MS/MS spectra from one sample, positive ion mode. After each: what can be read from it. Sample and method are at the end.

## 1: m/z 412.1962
377.161=100%;395.175=74%;359.149=66% = C20H23O6+ (loss of 2 H2O + NH3);331.154=61% = C19H23O5+ (loss of CH7NO3)
377.122=39%;349.165=38% = C19H25O6+ (loss of CH5NO2);395.132=36%;313.144=33% = C19H21O4+ (loss of CH9NO4)
371.148=32%;335.150=27% = C18H23O6+ (loss of C2H7NO2);289.143=22% = C17H21O4+;317.138=22% = C18H21O5+ (loss of C2H9NO3)
349.127=21% = C18H21O7+ (loss of C2H9NO);341.138=21% = C20H21O5+ (loss of H9NO3);285.149=20% = C18H21O3+;299.127=19% = C18H19O4+
359.187=18%;267.138=18% = C18H19O2+;371.108=17%;303.159=17% = C18H23O4+
303.123=17% = C17H19O5+;331.117=17% = C18H19O6+ (loss of C2H11NO2)
-> Ion C20H30NO8+, likely [M+NH4]+ of C20H26O8; structure open. Eluted at 108 s.

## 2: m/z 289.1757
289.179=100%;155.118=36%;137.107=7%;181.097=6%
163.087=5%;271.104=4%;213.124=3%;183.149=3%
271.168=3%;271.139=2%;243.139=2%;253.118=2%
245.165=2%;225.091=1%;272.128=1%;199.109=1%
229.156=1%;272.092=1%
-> Tentative formulas, best first: C13H25N2O5+ (44% of fragment height). Top candidate: [M+H]+ of C13H24N2O5. Assuming C13H25N2O5+: fragment formulas: 213.124 C10H17N2O3+, 183.149 C10H19N2O+, 155.118 C8H15N2O+, 137.107 C8H13N2+. Eluted at 132 s.

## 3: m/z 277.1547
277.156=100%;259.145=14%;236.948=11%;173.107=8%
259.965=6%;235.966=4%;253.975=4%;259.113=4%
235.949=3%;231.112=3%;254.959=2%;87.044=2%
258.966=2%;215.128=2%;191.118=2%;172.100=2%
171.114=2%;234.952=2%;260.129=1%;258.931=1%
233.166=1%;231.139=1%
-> Best ion formula, uncertain: C15H21N2O3+. Another ion of the same compound would help confirm this. Eluted at 127 s.

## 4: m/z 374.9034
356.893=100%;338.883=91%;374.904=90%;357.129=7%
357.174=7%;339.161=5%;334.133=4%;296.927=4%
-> Likely inorganic or metal-containing ion. Eluted at 122 s.

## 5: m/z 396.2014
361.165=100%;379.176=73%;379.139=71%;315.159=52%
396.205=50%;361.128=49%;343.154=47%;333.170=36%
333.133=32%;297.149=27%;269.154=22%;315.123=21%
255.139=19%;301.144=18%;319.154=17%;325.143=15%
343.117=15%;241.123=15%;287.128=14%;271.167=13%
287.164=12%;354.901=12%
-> Precursor loses NH3 to 379.176, H2O + NH3 to 361.165. Eluted at 121 s.

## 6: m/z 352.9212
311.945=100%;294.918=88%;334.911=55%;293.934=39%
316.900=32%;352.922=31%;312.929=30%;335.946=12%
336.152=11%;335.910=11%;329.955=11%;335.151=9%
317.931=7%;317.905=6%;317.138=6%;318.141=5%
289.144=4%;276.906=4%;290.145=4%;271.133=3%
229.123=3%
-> Likely inorganic or metal-containing ion. Eluted at 147 s.

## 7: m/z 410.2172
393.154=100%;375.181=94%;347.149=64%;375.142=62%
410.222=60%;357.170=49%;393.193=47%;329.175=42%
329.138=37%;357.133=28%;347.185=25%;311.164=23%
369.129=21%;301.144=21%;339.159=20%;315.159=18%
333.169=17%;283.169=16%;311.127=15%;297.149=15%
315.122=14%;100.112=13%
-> Precursor loses H2O + NH3 to 375.181. Fragments with one fitting formula: 100.112 C6H14N+. Eluted at 157 s.

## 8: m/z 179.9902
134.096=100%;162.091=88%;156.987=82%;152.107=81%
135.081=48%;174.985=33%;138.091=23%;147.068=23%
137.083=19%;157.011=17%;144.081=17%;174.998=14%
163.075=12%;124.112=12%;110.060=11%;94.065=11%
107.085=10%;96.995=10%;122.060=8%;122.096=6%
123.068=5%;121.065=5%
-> No confident match or formula. Eluted at 163 s.

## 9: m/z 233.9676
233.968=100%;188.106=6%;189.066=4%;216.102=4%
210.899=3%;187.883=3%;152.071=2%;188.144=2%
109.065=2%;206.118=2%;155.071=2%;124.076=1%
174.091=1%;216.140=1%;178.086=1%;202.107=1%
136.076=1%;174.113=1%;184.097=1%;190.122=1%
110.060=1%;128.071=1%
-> Not annotated. Eluted at 139 s.

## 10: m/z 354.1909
354.191=100% = C18H28NO6+ (precursor);335.945=82%;319.154=74% = C18H23O5+ (loss of H2O + NH3);337.165=74% = C18H25O6+ (loss of NH3)
337.128=62%;319.118=49%;291.159=39% = C17H23O4+ (loss of CH5NO2);294.916=36%
273.148=36% = C17H21O3+ (loss of CH7NO3);291.122=33% = C16H19O5+ (loss of C2H9NO);301.143=28% = C18H21O4+ (loss of 2 H2O + NH3);312.947=28%
317.935=28%;335.910=27%;336.911=24%;295.918=20%
273.112=19% = C16H17O4+ (loss of C2H11NO2);336.145=16%;231.137=15% = C15H19O2+;317.899=14%
301.107=13%;255.137=13% = C17H19O2+ (loss of CH9NO4)
-> Ion C18H28NO6+, likely [M+NH4]+ of C18H24O6; structure open. Eluted at 109 s.

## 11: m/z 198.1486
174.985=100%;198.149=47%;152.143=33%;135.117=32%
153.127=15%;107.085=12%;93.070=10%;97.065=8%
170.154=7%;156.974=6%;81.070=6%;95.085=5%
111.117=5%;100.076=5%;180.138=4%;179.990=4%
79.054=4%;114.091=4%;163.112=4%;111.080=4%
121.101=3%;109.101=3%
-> Composition C11H20NO2+; not identified further. Another ion of the same compound would help confirm this. Eluted at 102 s.

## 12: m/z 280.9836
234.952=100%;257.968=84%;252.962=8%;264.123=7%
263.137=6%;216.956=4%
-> Likely inorganic or metal-containing ion. This scan alone may not settle the call. Eluted at 128 s.

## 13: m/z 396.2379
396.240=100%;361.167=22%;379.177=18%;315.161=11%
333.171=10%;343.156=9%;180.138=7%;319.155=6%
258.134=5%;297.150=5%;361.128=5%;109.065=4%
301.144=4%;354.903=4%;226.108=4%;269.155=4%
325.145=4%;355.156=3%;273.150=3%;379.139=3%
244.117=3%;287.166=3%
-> Fragments with one fitting formula: 109.065 C7H9O+. Eluted at 168 s.

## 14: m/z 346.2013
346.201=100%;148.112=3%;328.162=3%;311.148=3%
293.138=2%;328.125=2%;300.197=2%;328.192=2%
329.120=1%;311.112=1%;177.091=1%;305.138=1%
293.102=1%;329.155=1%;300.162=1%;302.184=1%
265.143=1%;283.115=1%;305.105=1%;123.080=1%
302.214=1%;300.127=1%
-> Best ion formula, uncertain: C20H28NO4+. Eluted at 122 s.

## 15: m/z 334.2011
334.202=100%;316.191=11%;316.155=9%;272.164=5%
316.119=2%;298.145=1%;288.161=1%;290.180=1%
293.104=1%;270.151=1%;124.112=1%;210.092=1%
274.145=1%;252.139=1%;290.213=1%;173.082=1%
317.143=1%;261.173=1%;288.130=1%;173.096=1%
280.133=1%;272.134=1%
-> Ion C19H28NO4+, likely [M+H]+ of C19H27NO4; structure open. Eluted at 111 s.

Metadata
Source given for the study: environmental samples
Instrument: Q Exactive
Extract: solid phase extraction (PPL), methanol
Material: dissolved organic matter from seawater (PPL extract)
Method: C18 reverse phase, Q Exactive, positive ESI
Project: Lab ETNP 2017 and 2018
Tags: DOM, marine metabolomes
